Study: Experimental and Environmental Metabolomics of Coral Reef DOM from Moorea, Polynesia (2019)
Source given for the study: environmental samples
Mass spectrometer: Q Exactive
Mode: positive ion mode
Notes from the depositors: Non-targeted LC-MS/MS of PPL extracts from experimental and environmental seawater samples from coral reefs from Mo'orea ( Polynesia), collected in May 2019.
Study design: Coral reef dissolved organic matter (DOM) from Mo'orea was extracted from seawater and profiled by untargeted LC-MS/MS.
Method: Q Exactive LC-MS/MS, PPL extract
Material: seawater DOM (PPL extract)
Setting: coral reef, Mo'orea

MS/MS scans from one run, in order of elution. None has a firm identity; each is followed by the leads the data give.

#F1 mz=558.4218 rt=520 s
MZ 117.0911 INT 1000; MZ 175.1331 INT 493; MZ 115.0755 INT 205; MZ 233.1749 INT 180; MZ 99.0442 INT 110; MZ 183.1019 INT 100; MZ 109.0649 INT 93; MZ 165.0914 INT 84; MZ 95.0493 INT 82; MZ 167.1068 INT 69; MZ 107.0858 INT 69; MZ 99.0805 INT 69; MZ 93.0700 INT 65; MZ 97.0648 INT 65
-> [M+NH4]+ of C27H56O10, probably PPG (9), CC(O)COC(C)COC(C)COC(C)COC(C)COC(C)COC(C)COC(C)COC(C)CO. Estimated probability 0.80.
Candidates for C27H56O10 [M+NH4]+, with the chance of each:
PPG (9), CC(O)COC(C)COC(C)COC(C)COC(C)COC(C)COC(C)COC(C)COC(C)CO, p=0.80
not listed, p=0.20
Assigned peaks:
93.0700: C7H9+
95.0493: C6H7O+
97.0648: C6H9O+
99.0442: C5H7O2+
99.0805: C6H11O+
107.0858: C8H11+
109.0649: C7H9O+
115.0755: C6H11O2+
117.0911: C6H13O2+
165.0914: C10H13O2+
167.1068: C10H15O2+
175.1331: C9H19O3+
183.1019: C10H15O3+
233.1749: C12H25O4+

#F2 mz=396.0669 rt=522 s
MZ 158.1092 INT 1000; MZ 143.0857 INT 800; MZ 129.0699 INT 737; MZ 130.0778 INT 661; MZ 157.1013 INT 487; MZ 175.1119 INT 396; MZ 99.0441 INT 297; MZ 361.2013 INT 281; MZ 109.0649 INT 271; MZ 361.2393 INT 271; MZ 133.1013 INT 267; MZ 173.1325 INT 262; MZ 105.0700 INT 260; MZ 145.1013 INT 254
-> Low-mass fragments fit 173.1325 C13H17+, 157.1013 C12H13+, 143.0857 C11H11+, 129.0699 C10H9+, 109.0649 C7H9O+, 105.0700 C8H9+, 99.0441 C5H7O2+. Formula candidates: C11H20NNaO11P+ 0.12; C18H19ClNO5S+ 0.10.

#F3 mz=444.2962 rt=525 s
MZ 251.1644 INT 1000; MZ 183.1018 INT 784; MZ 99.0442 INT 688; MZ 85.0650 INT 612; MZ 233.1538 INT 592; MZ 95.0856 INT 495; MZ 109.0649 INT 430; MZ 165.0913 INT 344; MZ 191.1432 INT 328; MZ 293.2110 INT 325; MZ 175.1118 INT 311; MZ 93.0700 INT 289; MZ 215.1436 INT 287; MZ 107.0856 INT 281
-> Ion C23H42NO7+, likely [M+NH4]+ of C23H38O7; structure open. Estimated probability 0.86.
Assigned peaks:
85.0650: C5H9O+
93.0700: C7H9+
95.0856: C7H11+
99.0442: C5H7O2+
107.0856: C8H11+
109.0649: C7H9O+
165.0913: C10H13O2+
175.1118: C12H15O+
183.1018: C10H15O3+
191.1432: C13H19O+
215.1436: C15H19O+
233.1538: C15H21O2+
251.1644: C15H23O3+
293.2110: C18H29O3+

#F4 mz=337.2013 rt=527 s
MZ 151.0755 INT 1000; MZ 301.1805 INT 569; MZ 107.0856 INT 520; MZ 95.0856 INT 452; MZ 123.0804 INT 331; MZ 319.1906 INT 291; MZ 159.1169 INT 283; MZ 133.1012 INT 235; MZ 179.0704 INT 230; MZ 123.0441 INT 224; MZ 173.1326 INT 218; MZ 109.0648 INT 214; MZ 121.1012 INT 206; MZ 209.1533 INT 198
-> The ion is C19H29O5+. A better scan would help confirm this. Estimated probability 0.98.
Assigned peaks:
95.0856: C7H11+
107.0856: C8H11+
109.0648: C7H9O+
123.0441: C7H7O2+
151.0755: C9H11O2+
159.1169: C12H15+
173.1326: C13H17+
179.0704: C10H11O3+
209.1533: C13H21O2+
301.1805: C19H25O3+
319.1906: C19H27O4+

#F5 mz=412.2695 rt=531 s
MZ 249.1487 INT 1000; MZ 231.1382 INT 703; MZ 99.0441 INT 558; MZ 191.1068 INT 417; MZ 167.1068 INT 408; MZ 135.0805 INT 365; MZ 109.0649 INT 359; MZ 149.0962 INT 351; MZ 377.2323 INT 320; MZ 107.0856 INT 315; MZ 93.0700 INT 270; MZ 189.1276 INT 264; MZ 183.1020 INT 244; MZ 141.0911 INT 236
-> Ion C22H38NO6+, likely [M+NH4]+ of C22H34O6; structure open. Estimated probability 0.89.
Assigned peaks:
93.0700: C7H9+
99.0441: C5H7O2+
107.0856: C8H11+
109.0649: C7H9O+
141.0911: C8H13O2+
167.1068: C10H15O2+
183.1020: C10H15O3+
189.1276: C13H17O+
191.1068: C12H15O2+
249.1487: C15H21O3+
377.2323: C22H33O5+

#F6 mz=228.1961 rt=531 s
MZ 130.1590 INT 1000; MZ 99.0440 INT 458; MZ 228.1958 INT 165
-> Ion C13H26NO2+, likely [M+H]+ of C13H25NO2; structure open. Estimated probability 0.90.
Candidates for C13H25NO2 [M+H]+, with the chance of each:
N-octyl-4-oxopentanamide, CCCCCCCCNC(=O)CCC(C)=O, p=0.35
not listed, p=0.65
Assigned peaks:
99.0440: C5H7O2+
130.1590: C8H20N+
228.1958: precursor

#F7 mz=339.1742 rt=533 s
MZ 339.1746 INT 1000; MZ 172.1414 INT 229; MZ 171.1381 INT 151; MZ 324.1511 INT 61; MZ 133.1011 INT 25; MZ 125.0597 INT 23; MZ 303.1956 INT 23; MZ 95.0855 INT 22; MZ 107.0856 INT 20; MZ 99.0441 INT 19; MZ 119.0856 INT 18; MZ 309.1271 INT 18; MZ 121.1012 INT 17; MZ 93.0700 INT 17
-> Low-mass fragments fit 171.1381 C10H19O2+, 125.0597 C7H9O2+, 119.0856 C9H11+, 107.0856 C8H11+, 99.0441 C5H7O2+, 95.0855 C7H11+, 93.0700 C7H9+.

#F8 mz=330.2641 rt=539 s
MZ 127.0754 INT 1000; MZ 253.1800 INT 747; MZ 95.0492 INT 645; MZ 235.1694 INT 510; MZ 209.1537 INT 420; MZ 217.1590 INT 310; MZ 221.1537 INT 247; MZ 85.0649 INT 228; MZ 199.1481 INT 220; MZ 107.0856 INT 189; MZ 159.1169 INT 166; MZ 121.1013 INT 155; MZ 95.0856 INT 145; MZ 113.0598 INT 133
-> Tentative composition C18H36NO4+. Estimated probability 0.88.
Assigned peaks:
85.0649: C5H9O+
95.0492: C6H7O+
95.0856: C7H11+
107.0856: C8H11+
113.0598: C6H9O2+
127.0754: C7H11O2+
159.1169: C12H15+
199.1481: C15H19+
217.1590: C15H21O+
235.1694: C15H23O2+
253.1800: C15H25O3+

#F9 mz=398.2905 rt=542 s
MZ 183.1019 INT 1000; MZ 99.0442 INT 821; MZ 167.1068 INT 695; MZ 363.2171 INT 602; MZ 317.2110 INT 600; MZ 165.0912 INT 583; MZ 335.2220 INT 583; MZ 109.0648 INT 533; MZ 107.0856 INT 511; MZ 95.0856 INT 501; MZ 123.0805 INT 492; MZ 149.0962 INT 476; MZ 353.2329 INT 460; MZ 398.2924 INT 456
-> Ion C22H40NO5+, likely [M+NH4]+ of C22H36O5; structure open. Estimated probability 0.82.
Assigned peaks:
95.0856: C7H11+
99.0442: C5H7O2+
107.0856: C8H11+
109.0648: C7H9O+
165.0912: C10H13O2+
167.1068: C10H15O2+
183.1019: C10H15O3+
317.2110: C20H29O3+
335.2220: C20H31O4+
353.2329: C20H33O5+
398.2924: precursor

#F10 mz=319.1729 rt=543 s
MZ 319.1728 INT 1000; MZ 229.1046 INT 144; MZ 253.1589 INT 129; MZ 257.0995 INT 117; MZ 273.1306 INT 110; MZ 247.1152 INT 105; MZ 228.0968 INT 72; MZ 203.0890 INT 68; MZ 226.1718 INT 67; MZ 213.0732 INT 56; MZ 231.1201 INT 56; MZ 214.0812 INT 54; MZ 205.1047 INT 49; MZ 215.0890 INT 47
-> Neutral losses: C2H6O to 273.1306. Formula candidates: C19H27O2S+ 0.22.

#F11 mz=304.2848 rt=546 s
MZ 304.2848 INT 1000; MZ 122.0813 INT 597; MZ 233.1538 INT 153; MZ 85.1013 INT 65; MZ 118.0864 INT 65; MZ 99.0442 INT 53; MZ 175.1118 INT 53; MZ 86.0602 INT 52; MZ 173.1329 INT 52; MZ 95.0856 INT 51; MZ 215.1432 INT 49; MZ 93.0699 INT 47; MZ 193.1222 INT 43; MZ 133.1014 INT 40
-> Tentative composition C17H38NO3+. Estimated probability 0.59.
Assigned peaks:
85.1013: C6H13+
86.0602: C4H8NO+
93.0699: C7H9+
95.0856: C7H11+
99.0442: C5H7O2+
118.0864: C5H12NO2+
122.0813: C4H12NO3+
304.2848: precursor

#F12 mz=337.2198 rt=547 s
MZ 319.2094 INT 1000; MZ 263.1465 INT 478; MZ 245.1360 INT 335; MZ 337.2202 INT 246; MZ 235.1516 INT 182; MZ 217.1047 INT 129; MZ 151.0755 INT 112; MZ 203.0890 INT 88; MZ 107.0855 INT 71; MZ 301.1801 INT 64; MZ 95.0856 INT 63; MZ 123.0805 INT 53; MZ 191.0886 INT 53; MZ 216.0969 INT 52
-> Neutral losses: H2O to 319.2094. Formula candidates: C20H33O2S+ 0.86. If C20H33O2S+: main product ions: 319.2094 C20H31OS+, 263.1465 C16H23OS+, 235.1516 C15H23S+, 191.0886 C12H15S+, 151.0755 C9H11O2+, 107.0855 C8H11+, 95.0856 C7H11+.

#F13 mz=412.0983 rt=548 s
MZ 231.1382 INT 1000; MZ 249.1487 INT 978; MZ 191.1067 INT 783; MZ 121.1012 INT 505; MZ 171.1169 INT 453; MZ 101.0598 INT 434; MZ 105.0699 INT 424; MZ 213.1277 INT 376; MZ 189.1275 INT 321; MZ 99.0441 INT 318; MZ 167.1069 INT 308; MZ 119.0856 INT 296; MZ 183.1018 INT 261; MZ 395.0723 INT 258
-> Neutral losses: NH3 to 395.0723. Low-mass fragments fit 171.1169 C13H15+, 167.1069 C10H15O2+, 119.0856 C9H11+, 105.0699 C8H9+, 101.0598 C5H9O2+, 99.0441 C5H7O2+. Formula candidates: C19H23ClNO5S+ 0.28.

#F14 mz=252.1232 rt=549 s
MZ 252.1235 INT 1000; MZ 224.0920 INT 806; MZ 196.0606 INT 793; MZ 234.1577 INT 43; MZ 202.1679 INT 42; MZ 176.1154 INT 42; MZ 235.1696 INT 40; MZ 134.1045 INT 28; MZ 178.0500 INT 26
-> [M+H]+ of C13H17NO4, probably CCOC(=O)c1cc(C(=O)OCC)c(C)nc1C. Class: Pyridines and derivatives. Estimated probability 0.71.
Candidates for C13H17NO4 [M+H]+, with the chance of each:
CCOC(=O)c1cc(C(=O)OCC)c(C)nc1C, p=0.71
diethyl 2-ethylpyridine-3,5-dicarboxylate, CCOC(=O)c1cnc(CC)c(C(=O)OCC)c1, p=0.08
not listed, p=0.21
Assigned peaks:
196.0606: C9H10NO4+
224.0920: C11H14NO4+
252.1235: precursor

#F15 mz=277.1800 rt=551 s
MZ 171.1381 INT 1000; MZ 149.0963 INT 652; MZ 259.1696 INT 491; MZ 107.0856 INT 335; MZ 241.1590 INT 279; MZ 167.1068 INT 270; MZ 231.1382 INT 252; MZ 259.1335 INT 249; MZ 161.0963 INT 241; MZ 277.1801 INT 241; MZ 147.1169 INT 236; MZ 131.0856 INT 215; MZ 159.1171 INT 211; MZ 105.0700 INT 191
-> The ion is C17H25O3+. A better scan would help confirm this. Estimated probability 0.98.
Assigned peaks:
105.0700: C8H9+
107.0856: C8H11+
131.0856: C10H11+
147.1169: C11H15+
159.1171: C12H15+
161.0963: C11H13O+
167.1068: C10H15O2+
171.1381: C10H19O2+
231.1382: C15H19O2+
241.1590: C17H21O+
259.1696: C17H23O2+
277.1801: precursor

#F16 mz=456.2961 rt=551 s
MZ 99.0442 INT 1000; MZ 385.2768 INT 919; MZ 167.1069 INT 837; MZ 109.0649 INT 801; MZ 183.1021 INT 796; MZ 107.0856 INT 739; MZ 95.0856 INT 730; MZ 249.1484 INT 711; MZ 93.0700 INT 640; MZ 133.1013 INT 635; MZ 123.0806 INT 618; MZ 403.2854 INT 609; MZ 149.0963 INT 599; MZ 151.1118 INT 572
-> Ion C24H42NO7+, likely [M+NH4]+ of C24H38O7; structure open. Estimated probability 0.88.
Assigned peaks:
93.0700: C7H9+
95.0856: C7H11+
99.0442: C5H7O2+
107.0856: C8H11+
109.0649: C7H9O+
151.1118: C10H15O+
167.1069: C10H15O2+
183.1021: C10H15O3+
249.1484: C15H21O3+

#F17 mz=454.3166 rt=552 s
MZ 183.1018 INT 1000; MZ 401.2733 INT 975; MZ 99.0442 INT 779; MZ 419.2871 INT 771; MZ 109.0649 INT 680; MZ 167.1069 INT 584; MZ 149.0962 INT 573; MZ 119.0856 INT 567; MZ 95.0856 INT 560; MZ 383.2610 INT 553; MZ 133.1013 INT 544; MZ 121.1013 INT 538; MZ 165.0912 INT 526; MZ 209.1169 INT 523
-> Ion C25H44NO6+, likely [M+NH4]+ of C25H40O6; structure open. Estimated probability 0.87.
Assigned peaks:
95.0856: C7H11+
99.0442: C5H7O2+
109.0649: C7H9O+
119.0856: C9H11+
165.0912: C10H13O2+
167.1069: C10H15O2+
183.1018: C10H15O3+
209.1169: C12H17O3+

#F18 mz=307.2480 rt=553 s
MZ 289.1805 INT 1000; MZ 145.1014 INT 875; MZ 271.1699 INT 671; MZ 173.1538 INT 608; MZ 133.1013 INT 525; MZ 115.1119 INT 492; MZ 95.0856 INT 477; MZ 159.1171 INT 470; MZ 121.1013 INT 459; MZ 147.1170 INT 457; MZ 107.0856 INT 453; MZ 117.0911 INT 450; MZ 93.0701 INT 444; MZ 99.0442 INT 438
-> Ion C16H35O5+, likely [M+H]+ of C16H34O5; structure open. A better scan would help confirm this. Estimated probability 0.91.
Candidates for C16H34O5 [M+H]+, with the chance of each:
CCCCOCC(C)OCC(C)OCC(C)OCC(C)O, p=0.08
2-[2-[2-(2-butoxypropoxy)propoxy]propoxy]propan-1-ol, CCCCOC(C)COC(C)COC(C)COC(C)CO, p=0.03
not listed, p=0.89
Assigned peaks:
93.0701: C7H9+
95.0856: C7H11+
99.0442: C5H7O2+
107.0856: C8H11+
115.1119: C7H15O+
117.0911: C6H13O2+
147.1170: C11H15+
159.1171: C12H15+
173.1538: C10H21O2+

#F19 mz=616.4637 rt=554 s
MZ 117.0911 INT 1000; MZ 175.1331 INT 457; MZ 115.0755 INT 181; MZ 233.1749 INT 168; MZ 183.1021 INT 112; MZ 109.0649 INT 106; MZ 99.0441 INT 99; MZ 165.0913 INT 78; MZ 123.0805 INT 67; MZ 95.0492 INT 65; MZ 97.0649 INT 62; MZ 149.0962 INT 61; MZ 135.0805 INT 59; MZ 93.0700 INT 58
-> [M+NH4]+ of C30H62O11; best candidate, uncertain: PPG (10), CC(O)COC(C)COC(C)COC(C)COC(C)COC(C)COC(C)COC(C)COC(C)COC(C)CO. Estimated probability 0.66.
Candidates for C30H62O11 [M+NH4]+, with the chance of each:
PPG (10), CC(O)COC(C)COC(C)COC(C)COC(C)COC(C)COC(C)COC(C)COC(C)COC(C)CO, p=0.66
CC(O)COC(C)COC(C)COC(C)COC(C)COCC(C)OCC(C)OCC(C)OCC(C)OCC(C)O, p=0.07
not listed, p=0.27
Assigned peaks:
93.0700: C7H9+
95.0492: C6H7O+
97.0649: C6H9O+
99.0441: C5H7O2+
109.0649: C7H9O+
115.0755: C6H11O2+
117.0911: C6H13O2+
165.0913: C10H13O2+
175.1331: C9H19O3+
183.1021: C10H15O3+
233.1749: C12H25O4+

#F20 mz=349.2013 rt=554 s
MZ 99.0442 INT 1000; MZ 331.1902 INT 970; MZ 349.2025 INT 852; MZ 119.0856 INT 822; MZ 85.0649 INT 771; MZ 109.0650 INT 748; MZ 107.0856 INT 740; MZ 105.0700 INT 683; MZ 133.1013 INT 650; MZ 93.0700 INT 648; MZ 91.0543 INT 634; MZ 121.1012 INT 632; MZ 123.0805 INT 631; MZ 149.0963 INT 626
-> The ion is C20H29O5+. A better scan would help confirm this. Estimated probability 0.97.
Assigned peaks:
85.0649: C5H9O+
91.0543: C7H7+
93.0700: C7H9+
99.0442: C5H7O2+
105.0700: C8H9+
107.0856: C8H11+
109.0650: C7H9O+
119.0856: C9H11+
331.1902: C20H27O4+
349.2025: precursor

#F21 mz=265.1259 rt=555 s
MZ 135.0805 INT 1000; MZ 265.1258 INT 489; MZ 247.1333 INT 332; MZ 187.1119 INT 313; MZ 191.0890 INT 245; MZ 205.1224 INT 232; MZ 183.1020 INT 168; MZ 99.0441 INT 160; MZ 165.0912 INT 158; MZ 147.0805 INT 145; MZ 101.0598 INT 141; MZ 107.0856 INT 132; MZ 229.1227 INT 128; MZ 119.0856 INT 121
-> Tentative composition C15H21O2S+. Estimated probability 0.73.
Assigned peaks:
99.0441: C5H7O2+
101.0598: C5H9O2+
107.0856: C8H11+
119.0856: C9H11+
147.0805: C10H11O+
165.0912: C10H13O2+
187.1119: C13H15O+
191.0890: C12H15S+
205.1224: C13H17O2+
229.1227: C15H17O2+
265.1258: precursor

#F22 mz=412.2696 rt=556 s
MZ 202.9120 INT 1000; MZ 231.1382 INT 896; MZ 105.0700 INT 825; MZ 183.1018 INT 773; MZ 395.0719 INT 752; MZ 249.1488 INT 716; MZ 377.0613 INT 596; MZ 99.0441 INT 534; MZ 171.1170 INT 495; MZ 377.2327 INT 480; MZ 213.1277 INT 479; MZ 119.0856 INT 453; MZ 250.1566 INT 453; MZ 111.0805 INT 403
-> Ion C22H38NO6+, likely [M+NH4]+ of C22H34O6; structure open. Estimated probability 0.89.
Assigned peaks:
99.0441: C5H7O2+
105.0700: C8H9+
111.0805: C7H11O+
119.0856: C9H11+
171.1170: C13H15+
183.1018: C10H15O3+
213.1277: C15H17O+
249.1488: C15H21O3+
250.1566: C15H22O3+•
377.2327: C22H33O5+

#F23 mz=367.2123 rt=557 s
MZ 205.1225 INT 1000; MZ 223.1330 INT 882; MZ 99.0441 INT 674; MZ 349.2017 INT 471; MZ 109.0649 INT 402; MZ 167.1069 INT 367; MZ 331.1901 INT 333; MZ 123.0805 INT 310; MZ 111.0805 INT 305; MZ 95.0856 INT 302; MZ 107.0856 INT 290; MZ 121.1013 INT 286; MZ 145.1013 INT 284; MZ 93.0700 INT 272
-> Ion C20H31O6+, likely [M+H]+ of C20H30O6; structure open. Estimated probability 0.79.
Assigned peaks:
93.0700: C7H9+
95.0856: C7H11+
99.0441: C5H7O2+
107.0856: C8H11+
109.0649: C7H9O+
111.0805: C7H11O+
167.1069: C10H15O2+
205.1225: C13H17O2+
223.1330: C13H19O3+
331.1901: C20H27O4+
349.2017: C20H29O5+

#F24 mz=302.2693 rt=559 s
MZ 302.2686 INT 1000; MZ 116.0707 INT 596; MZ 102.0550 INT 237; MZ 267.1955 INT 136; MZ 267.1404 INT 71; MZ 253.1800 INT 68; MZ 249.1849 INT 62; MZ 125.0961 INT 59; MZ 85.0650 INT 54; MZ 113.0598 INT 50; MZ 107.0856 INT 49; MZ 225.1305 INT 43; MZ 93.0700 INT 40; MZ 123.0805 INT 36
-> [M+H]+ of C17H35NO3; probably CCCCCCCCCCCCCNC(C(=O)O)C(C)O or a near isomer. Estimated probability 0.74.
Assigned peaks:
85.0650: C5H9O+
93.0700: C7H9+
102.0550: C4H8NO2+
107.0856: C8H11+
113.0598: C6H9O2+
116.0707: C5H10NO2+
125.0961: C8H13O+
302.2686: precursor

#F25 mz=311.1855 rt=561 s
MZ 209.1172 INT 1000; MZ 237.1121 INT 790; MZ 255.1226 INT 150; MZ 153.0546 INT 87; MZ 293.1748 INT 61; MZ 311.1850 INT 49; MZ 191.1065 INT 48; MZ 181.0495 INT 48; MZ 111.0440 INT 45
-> Tentative composition C17H27O5+. Estimated probability 0.83.
Assigned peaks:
111.0440: C6H7O2+
153.0546: C8H9O3+
181.0495: C9H9O4+
191.1065: C12H15O2+
209.1172: C12H17O3+
237.1121: C13H17O4+
255.1226: C13H19O5+
293.1748: C17H25O4+
311.1850: precursor

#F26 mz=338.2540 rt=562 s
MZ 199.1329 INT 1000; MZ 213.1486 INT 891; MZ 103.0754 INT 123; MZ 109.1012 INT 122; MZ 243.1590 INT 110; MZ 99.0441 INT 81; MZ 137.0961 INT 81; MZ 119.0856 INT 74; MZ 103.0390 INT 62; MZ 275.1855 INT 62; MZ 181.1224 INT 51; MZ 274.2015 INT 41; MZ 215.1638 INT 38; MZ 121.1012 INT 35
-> Ion C16H36NO6+, likely [M+NH4]+ of C16H32O6; structure open. Some main peaks are unassigned, so the spectrum may be mixed.

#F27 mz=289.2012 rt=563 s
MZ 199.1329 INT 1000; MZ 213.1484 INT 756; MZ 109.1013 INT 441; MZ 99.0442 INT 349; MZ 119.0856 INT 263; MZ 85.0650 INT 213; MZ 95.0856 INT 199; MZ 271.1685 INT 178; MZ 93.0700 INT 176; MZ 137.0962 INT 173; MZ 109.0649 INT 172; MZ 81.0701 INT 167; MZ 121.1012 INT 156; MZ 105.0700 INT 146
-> Ion C15H29O5+, likely [M+H]+ of C15H28O5; structure open. Estimated probability 0.85.
Assigned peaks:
81.0701: C6H9+
85.0650: C5H9O+
93.0700: C7H9+
95.0856: C7H11+
99.0442: C5H7O2+
105.0700: C8H9+
109.0649: C7H9O+
109.1013: C8H13+
119.0856: C9H11+
137.0962: C9H13O+
199.1329: C11H19O3+
213.1484: C12H21O3+

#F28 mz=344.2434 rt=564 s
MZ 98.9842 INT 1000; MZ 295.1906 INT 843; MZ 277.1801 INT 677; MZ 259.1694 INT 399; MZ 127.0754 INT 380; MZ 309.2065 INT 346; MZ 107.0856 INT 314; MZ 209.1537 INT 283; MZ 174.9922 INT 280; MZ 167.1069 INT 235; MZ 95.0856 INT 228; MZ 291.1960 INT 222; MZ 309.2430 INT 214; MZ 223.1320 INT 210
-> Tentative composition C18H34NO5+. Estimated probability 0.53.
Assigned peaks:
95.0856: C7H11+
107.0856: C8H11+
127.0754: C7H11O2+
167.1069: C10H15O2+
209.1537: C13H21O2+
259.1694: C17H23O2+
277.1801: C17H25O3+
291.1960: C18H27O3+
295.1906: C17H27O4+
309.2065: C18H29O4+

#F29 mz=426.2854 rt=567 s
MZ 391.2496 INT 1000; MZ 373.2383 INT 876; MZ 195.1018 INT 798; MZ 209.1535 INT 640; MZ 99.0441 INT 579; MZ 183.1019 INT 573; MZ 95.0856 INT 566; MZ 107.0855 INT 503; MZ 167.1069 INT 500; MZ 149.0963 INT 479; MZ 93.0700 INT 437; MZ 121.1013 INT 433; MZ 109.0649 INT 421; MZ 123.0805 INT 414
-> Ion C23H40NO6+, likely [M+NH4]+ of C23H36O6; structure open. Estimated probability 0.89.
Assigned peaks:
93.0700: C7H9+
95.0856: C7H11+
99.0441: C5H7O2+
107.0855: C8H11+
109.0649: C7H9O+
167.1069: C10H15O2+
183.1019: C10H15O3+
195.1018: C11H15O3+
209.1535: C13H21O2+
373.2383: C23H33O4+
